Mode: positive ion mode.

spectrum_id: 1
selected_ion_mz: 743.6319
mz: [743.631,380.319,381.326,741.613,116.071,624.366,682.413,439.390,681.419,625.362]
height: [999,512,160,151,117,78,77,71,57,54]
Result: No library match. Candidate ion formulas, none certain: C46H83N2O5+, score 0.20. Low-mass fragments fit 116.071 C5H10NO2+. Observed at 552 s.

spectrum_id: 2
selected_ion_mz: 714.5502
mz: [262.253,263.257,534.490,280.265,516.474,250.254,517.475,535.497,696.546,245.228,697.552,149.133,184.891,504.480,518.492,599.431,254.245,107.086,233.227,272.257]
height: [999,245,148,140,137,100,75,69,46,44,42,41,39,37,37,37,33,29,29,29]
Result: Tentatively the lipid HexCer 34:2;O3 (C40H75NO9, [M+H]+). Confidence 0.53. Observed at 580 s.
Annotated peaks: 149.133: C11H17+; 245.228: C18H29+; 250.254: C17H32N+; 262.253: C18H32N+; 280.265: C18H34NO+; 534.490: C34H64NO3+ (C6H12O6 lost); 696.546: C40H74NO8+ (H2O lost)

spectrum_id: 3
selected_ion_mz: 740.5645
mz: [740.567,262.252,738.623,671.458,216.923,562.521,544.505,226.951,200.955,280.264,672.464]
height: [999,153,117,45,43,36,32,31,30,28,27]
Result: Ion formula C40H79NNaO9+; adduct and structure open. Another ion of the same compound would help confirm this. Observed at 615 s.

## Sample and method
Source: Kyphosus
MS platform: maXis
Gut section: hindgut 2
Extract: 50% MeOH/H2O
Method: polar C18, ESI positive, DDA, maXis HD
Material: gut digesta
Data set: Fishgut Samples from Kona June 2019
